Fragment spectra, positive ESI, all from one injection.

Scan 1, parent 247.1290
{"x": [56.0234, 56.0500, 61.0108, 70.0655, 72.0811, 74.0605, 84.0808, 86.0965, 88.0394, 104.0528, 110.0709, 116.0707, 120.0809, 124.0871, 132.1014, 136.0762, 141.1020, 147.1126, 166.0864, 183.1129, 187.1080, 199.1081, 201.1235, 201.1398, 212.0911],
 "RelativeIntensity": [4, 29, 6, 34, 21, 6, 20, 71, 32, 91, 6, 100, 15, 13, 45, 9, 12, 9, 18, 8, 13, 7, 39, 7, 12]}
Tentatively Asp-Ile, CCC(C)C(NC(=O)C(N)CC(=O)O)C(=O)O or a related isomer (C10H18N2O5, [M+H]+). Class: Carboxylic acids and derivatives. tR 0.7 min.
Possible structures for C10H18N2O5 [M+H]+ (probability): 61% Asp-Ile, CCC(C)C(NC(=O)C(N)CC(=O)O)C(=O)O | 11% aspartylleucine, CC(C)CC(NC(=O)C(N)CC(=O)O)C(=O)O | 28% other
Fragment ions: 212.0911 C10H14NO4+ loss of H2O + NH3 | 201.1235 C9H17N2O3+ loss of CH2O2 | 199.1081 C9H15N2O3+ loss of CH4O2 | 187.1080 C8H15N2O3+ loss of C2H4O2 | 183.1129 C9H15N2O2+ loss of CH2O2 + H2O | 166.0864 C9H12NO2+ loss of CH7NO3 | 147.1126 C6H15N2O2+ loss of C4H4O3 | 141.1020 C7H13N2O+ loss of C3H6O4 | 136.0762 C8H10NO+ loss of C2H9NO4 | 132.1014 C6H14NO2+ loss of C4H5NO3 | 120.0809 C8H10N+ loss of C2H9NO5 | 116.0707 C5H10NO2+ loss of C5H9NO3 | 88.0394 C3H6NO2+ loss of C7H13NO3 | 86.0965 C5H12N+ loss of C5H7NO5 | 84.0808 C5H10N+ loss of C5H9NO5 | 74.0605 C3H8NO+ loss of C7H11NO4 | 72.0811 C4H10N+ loss of C6H9NO5 | 70.0655 C4H8N+ loss of C6H11NO5 | 56.0500 C3H6N+ loss of C7H13NO5

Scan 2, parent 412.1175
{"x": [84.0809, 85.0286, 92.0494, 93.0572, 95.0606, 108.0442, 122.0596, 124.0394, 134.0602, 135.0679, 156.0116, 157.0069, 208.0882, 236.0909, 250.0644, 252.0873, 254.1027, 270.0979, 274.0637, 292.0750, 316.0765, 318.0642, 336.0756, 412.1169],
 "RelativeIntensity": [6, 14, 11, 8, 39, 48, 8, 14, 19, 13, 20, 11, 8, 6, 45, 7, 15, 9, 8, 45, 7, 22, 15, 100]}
Likely O=S(=O)(Nc1ccccn1)c1ccc(NC2OC(CO)C(O)C(O)C2O)cc1 (C17H21N3O7S, [M+H]+). Class: Benzene and substituted derivatives. tR 0.8 min.
Possible structures for C17H21N3O7S [M+H]+ (probability): 75% O=S(=O)(Nc1ccccn1)c1ccc(NC2OC(CO)C(O)C(O)C2O)cc1 | 25% other
Fragment ions: 412.1169 C17H22N3O7S+ (precursor) | 318.0642 C12H16NO7S+ from *S(=O)(=O)c1ccc(NC2OC(CO)C(O)C(O)C2O)cc1 | 292.0750 C13H14N3O3S+ loss of C4H8O4 | 274.0637 C13H12N3O2S+ loss of C4H10O5 | 270.0979 C12H16NO6+ loss of C5H6N2OS | 254.1027 C12H16NO5+ from *c1ccc(NC2OC(CO)C(O)C(O)C2O)cc1 | 252.0873 C12H14NO5+ loss of C5H8N2O2S | 250.0644 C11H12N3O2S+ from *Nc1ccc(S(=O)(=O)Nc2ccccn2)cc1 | 236.0909 C12H14NO4+ loss of C5H8N2O3S | 157.0069 C5H5N2O2S+ from *S(=O)(=O)Nc1ccccn1 | 156.0116 C6H6NO2S+ | 135.0679 C8H9NO+• | 134.0602 C8H8NO+ | 124.0394 C6H6NO2+ | 122.0596 C7H8NO+ | 108.0442 C6H6NO+ | 95.0606 C5H7N2+ from *Nc1ccccn1 | 93.0572 C6H7N+• | 92.0494 C6H6N+ | 85.0286 C4H5O2+ | 84.0809 C5H10N+

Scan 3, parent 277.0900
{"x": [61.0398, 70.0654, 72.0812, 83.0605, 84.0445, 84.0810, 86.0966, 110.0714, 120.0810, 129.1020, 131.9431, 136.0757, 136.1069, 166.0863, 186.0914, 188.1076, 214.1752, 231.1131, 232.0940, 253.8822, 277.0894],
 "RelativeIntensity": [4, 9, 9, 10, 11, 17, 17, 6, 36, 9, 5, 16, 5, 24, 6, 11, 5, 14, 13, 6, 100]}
Low-mass fragments fit 129.1020 C6H13N2O+, 110.0714 C5H8N3+, 86.0966 C5H12N+, 84.0810 C5H10N+, 84.0445 C4H6NO+, 83.0605 C4H7N2+, 72.0812 C4H10N+, 70.0654 C4H8N+. Possible markers: 110.0714 (histidine immonium), 86.0966 (leucine or isoleucine immonium), 84.0810 (lysine or pipecolate immonium). Formula: undetermined. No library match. tR 0.8 min.

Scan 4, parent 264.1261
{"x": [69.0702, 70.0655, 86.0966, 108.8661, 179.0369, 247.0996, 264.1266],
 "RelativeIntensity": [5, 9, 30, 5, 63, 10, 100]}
Likely Didesethyl Chloroquine, CC(CCCN)Nc1ccnc2cc(Cl)ccc12 (C14H18ClN3, [M+H]+). Class: Quinolines and derivatives. tR 1.0 min.
Possible structures for C14H18ClN3 [M+H]+ (probability): 84% Didesethyl Chloroquine, CC(CCCN)Nc1ccnc2cc(Cl)ccc12 | 16% other
Fragment ions: 264.1266 C14H19ClN3+ (precursor) | 247.0996 C14H16ClN2+ loss of NH3 | 179.0369 C9H8ClN2+ from *Nc1ccnc2cc(Cl)ccc12 | 86.0966 C5H12N+ from *C(C)CCCN | 70.0655 C4H8N+ loss of C10H11ClN2 | 69.0702 C5H9+ loss of C9H10ClN3

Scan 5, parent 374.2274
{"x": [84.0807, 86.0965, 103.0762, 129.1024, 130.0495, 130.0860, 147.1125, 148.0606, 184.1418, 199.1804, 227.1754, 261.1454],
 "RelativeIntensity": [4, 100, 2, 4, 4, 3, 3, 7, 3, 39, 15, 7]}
Tentatively Ile-Ile-Glu, CCC(C)C(N)C(=O)NC(C(=O)NC(CCC(=O)O)C(=O)O)C(C)CC or a related isomer (C17H31N3O6, [M+H]+). tR 1.0 min.
Possible structures for C17H31N3O6 [M+H]+ (probability): 14% Ile-Ile-Glu, CCC(C)C(N)C(=O)NC(C(=O)NC(CCC(=O)O)C(=O)O)C(C)CC | 10% Leu-Leu-Glu, CC(C)CC(N)C(=O)NC(CC(C)C)C(=O)NC(CCC(=O)O)C(=O)O | 7% Ile-Leu-Glu, CCC(C)C(N)C(=O)NC(CC(C)C)C(=O)NC(CCC(=O)O)C(=O)O | 5% Leu-Ile-Glu, CCC(C)C(NC(=O)C(N)CC(C)C)C(=O)NC(CCC(=O)O)C(=O)O | 64% other
Fragment ions: 261.1454 C11H21N2O5+ loss of C6H11NO | 227.1754 C12H23N2O2+ loss of C5H9NO4 | 199.1804 C11H23N2O+ loss of C6H9NO5 | 148.0606 C5H10NO4+ | 86.0965 C5H12N+ | 84.0807 C5H10N+

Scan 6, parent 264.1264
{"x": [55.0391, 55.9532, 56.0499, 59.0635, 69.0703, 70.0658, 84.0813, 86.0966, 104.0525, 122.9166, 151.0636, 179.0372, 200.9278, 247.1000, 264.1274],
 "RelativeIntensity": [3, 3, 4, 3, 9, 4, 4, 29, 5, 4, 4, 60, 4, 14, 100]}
Likely Didesethyl Chloroquine, CC(CCCN)Nc1ccnc2cc(Cl)ccc12 (C14H18ClN3, [M+H]+). Class: Quinolines and derivatives. tR 1.3 min.
Possible structures for C14H18ClN3 [M+H]+ (probability): 82% Didesethyl Chloroquine, CC(CCCN)Nc1ccnc2cc(Cl)ccc12 | 18% other
Fragment ions: 264.1274 C14H19ClN3+ (precursor) | 247.1000 C14H16ClN2+ loss of NH3 | 179.0372 C9H8ClN2+ from *Nc1ccnc2cc(Cl)ccc12 | 86.0966 C5H12N+ from *C(C)CCCN | 84.0813 C5H10N+ loss of C9H9ClN2 | 70.0658 C4H8N+ loss of C10H11ClN2 | 69.0703 C5H9+ loss of C9H10ClN3 | 56.0499 C3H6N+

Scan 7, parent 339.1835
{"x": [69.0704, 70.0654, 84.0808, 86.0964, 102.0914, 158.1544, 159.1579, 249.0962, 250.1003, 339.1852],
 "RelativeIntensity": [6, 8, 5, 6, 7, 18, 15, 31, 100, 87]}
Low-mass fragments fit 158.1544 C9H20NO+, 102.0914 C5H12NO+, 86.0964 C5H12N+, 70.0654 C4H8N+, 69.0704 C5H9+. Formula: undetermined. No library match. tR 1.4 min.

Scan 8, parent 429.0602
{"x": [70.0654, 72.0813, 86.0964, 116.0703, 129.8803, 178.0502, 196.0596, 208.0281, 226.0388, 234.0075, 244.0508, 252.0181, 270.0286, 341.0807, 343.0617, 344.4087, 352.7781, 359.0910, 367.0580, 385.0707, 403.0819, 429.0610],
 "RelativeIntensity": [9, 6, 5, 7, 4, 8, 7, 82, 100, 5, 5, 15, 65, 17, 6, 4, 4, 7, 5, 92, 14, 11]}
Losses from the precursor: CO2 to 385.0707. Low-mass fragments fit 116.0703 C5H10NO2+, 72.0813 C4H10N+, 70.0654 C4H8N+. Formula: undetermined. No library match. tR 1.8 min.

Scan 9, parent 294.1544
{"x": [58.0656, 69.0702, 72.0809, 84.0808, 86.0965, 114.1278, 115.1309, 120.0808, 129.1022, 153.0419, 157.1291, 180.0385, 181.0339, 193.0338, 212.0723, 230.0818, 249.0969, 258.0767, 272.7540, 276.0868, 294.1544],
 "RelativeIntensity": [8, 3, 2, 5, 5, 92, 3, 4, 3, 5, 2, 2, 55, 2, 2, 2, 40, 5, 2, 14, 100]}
Ion formula probably C16H23ClN3+. What was isolated is the M+2 isotope of that ion. tR 1.9 min.

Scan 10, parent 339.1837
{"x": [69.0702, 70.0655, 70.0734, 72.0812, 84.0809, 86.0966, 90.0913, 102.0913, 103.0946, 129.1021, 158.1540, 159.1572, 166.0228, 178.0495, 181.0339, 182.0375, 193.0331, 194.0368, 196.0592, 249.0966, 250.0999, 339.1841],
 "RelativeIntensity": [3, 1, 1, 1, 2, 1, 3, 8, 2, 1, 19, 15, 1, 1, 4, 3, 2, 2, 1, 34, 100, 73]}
Low-mass fragments fit 158.1540 C9H20NO+, 102.0913 C5H12NO+. Formula: undetermined. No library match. tR 1.9 min.

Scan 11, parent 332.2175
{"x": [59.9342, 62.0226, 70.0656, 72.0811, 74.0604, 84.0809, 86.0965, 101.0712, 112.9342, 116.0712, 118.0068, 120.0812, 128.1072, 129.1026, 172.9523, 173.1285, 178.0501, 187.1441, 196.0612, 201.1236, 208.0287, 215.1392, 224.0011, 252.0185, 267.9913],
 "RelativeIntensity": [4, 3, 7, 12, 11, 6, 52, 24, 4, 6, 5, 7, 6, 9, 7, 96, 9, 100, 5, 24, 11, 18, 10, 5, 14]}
Likely formula C15H29N3O5 ([M+H]+, ion C15H30N3O5+). tR 2.0 min.
Possible structures for C15H29N3O5 [M+H]+ (probability): 20% Thr-Val-Leu, CC(C)CC(NC(=O)C(NC(=O)C(N)C(C)O)C(C)C)C(=O)O | 14% Thr-Val-Ile, CCC(C)C(NC(=O)C(NC(=O)C(N)C(C)O)C(C)C)C(=O)O | 66% other
Fragment ions: 215.1392 C10H19N2O3+ loss of C5H11NO2 | 201.1236 C9H17N2O3+ loss of C6H13NO2 | 187.1441 C9H19N2O2+ loss of C6H11NO3 | 178.0501 C9H8NO3+ loss of C6H22N2O2 | 173.1285 C8H17N2O2+ loss of C7H13NO3 | 129.1026 C6H13N2O+ | 128.1072 C7H14NO+ | 120.0812 C8H10N+ | 116.0712 C5H10NO2+ | 101.0712 C4H9N2O+ | 86.0965 C5H12N+ | 84.0809 C5H10N+ | 74.0604 C3H8NO+ | 72.0811 C4H10N+ | 70.0656 C4H8N+

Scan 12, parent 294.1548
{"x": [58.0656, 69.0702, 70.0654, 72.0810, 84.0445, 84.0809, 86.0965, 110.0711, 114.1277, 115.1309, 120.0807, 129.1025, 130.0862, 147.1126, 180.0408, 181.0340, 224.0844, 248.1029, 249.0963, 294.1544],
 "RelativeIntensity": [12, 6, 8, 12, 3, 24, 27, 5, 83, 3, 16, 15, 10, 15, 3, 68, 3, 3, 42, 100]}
Ion formula probably C12H24NO7+. This spectrum alone may not be enough to confirm it. tR 2.1 min.
Possible structures for C12H23NO7 [M+H]+ (probability): 24% CC(C)CC(NC(C=O)C(O)C(O)C(O)CO)C(=O)O | 3% CC(C)CC(NCC(=O)C(O)C(O)C(O)CO)C(=O)O | 73% other
Fragment ions: 294.1544 C12H24NO7+ (precursor) | 249.0963 C10H17O7+ loss of C2H7N | 181.0340 C5H9O7+ loss of C7H15N | 130.0862 C6H12NO2+ loss of C6H12O5 | 120.0807 C8H10N+ loss of C4H14O7 | 114.1277 C7H16N+ loss of C5H8O7 | 86.0965 C5H12N+ | 84.0809 C5H10N+ | 84.0445 C4H6NO+ | 72.0810 C4H10N+ | 70.0654 C4H8N+ | 69.0702 C5H9+ | 58.0656 C3H8N+

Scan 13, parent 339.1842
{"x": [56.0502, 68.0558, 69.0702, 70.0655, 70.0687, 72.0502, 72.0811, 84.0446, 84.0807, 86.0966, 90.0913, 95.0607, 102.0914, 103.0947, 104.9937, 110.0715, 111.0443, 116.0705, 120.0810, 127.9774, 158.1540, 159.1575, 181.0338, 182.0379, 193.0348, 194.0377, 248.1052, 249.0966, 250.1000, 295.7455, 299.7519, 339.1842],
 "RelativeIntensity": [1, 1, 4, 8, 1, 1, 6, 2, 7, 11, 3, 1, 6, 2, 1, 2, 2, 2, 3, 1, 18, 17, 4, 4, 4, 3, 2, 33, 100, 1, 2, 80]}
Low-mass fragments fit 158.1540 C9H20NO+, 102.0914 C5H12NO+, 86.0966 C5H12N+, 84.0807 C5H10N+, 72.0811 C4H10N+, 70.0655 C4H8N+. Formula: undetermined. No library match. tR 2.1 min.

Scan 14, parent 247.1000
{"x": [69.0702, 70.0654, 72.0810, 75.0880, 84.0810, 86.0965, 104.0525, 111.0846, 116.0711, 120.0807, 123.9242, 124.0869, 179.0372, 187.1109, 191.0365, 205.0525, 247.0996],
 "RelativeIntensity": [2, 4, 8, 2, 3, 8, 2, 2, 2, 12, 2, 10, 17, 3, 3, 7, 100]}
Likely formula C14H15ClN2 ([M+H]+, ion C14H16ClN2+). A better scan would help confirm this. tR 2.4 min.
Possible structures for C14H15ClN2 [M+H]+ (probability): 30% 7-chloro-N-pent-4-en-2-ylquinolin-4-amine, C=CCC(C)Nc1ccnc2cc(Cl)ccc12 | 70% other
Fragment ions: 247.0996 C14H16ClN2+ (precursor) | 205.0525 C11H10ClN2+ loss of C3H6 | 191.0365 C10H8ClN2+ loss of C4H8 | 179.0372 C9H8ClN2+ loss of C5H8 | 120.0807 C8H10N+ loss of C6H6ClN | 86.0965 C5H12N+ loss of C9H4ClN | 84.0810 C5H10N+ loss of C9H6ClN | 72.0810 C4H10N+ loss of C10H6ClN | 70.0654 C4H8N+ loss of C10H8ClN | 69.0702 C5H9+ loss of C9H7ClN2

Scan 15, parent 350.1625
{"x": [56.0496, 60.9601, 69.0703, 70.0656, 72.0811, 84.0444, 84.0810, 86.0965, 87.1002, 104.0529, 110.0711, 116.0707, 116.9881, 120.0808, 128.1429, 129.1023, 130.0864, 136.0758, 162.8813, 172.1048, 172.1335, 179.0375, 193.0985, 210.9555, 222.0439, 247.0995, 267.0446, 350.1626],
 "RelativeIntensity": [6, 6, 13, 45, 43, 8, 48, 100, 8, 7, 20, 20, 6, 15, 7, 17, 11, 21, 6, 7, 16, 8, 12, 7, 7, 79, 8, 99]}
Likely formula C18H24ClN3O2 ([M+H]+, ion C18H25ClN3O2+). tR 2.5 min.
Possible structures for C18H24ClN3O2 [M+H]+ (probability): 12% CCN(CCCC(C)Nc1ccnc2cc(Cl)ccc12)CC(=O)O (in silico) | 4% CCN(CCCC(C)Nc1ccnc2cccc(Cl)c12)CC(=O)O (in silico) | 84% other
Fragment ions: 350.1626 C18H25ClN3O2+ (precursor) | 247.0995 C14H16ClN2+ loss of C4H9NO2 | 193.0985 C9H18ClO2+ loss of C9H7N3 | 179.0375 C9H8ClN2+ loss of C9H17NO2 | 172.1335 C9H18NO2+ loss of C9H7ClN2 | 136.0758 C8H10NO+ | 130.0864 C6H12NO2+ | 129.1023 C6H13N2O+ | 128.1429 C8H18N+ | 120.0808 C8H10N+ | 116.0707 C5H10NO2+ | 110.0711 C5H8N3+ | 86.0965 C5H12N+ | 84.0810 C5H10N+ | 84.0444 C4H6NO+ | 72.0811 C4H10N+ | 70.0656 C4H8N+ | 69.0703 C5H9+ | 56.0496 C3H6N+

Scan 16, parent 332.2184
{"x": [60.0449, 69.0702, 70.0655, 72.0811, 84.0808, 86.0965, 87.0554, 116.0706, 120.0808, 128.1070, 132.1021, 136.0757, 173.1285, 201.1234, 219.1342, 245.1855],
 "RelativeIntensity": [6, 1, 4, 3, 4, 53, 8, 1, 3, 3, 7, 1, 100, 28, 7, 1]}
Tentatively Ser-Ile-Leu, CCC(C)C(NC(=O)C(N)CO)C(=O)NC(CC(C)C)C(=O)O or a related isomer (C15H29N3O5, [M+H]+). Class: Carboxylic acids and derivatives. tR 2.5 min.
Possible structures for C15H29N3O5 [M+H]+ (probability): 16% Ser-Ile-Ile, CCC(C)C(NC(=O)C(NC(=O)C(N)CO)C(C)CC)C(=O)O | 10% Ser-Ile-Leu, CCC(C)C(NC(=O)C(N)CO)C(=O)NC(CC(C)C)C(=O)O | 4% Ser-Leu-Leu, CC(C)CC(NC(=O)C(CC(C)C)NC(=O)C(N)CO)C(=O)O | 4% Ser-Leu-Ile, CCC(C)C(NC(=O)C(CC(C)C)NC(=O)C(N)CO)C(=O)O | 66% other
Fragment ions: 219.1342 C9H19N2O4+ loss of C6H11NO | 201.1234 C9H17N2O3+ loss of C6H13NO2 | 173.1285 C8H17N2O2+ loss of C7H13NO3 | 132.1021 C6H14NO2+ | 87.0554 C3H7N2O+ | 86.0965 C5H12N+ | 70.0655 C4H8N+ | 60.0449 C2H6NO+

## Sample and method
Organism: Homo sapiens
Acquired on: Q Exactive
Time: day 0 of diet
Clinical group: rheumatoid arthritis
Treatment: Rox diet
Material: feces
Title: Pilot Data - Human Rheumatoid arthritis
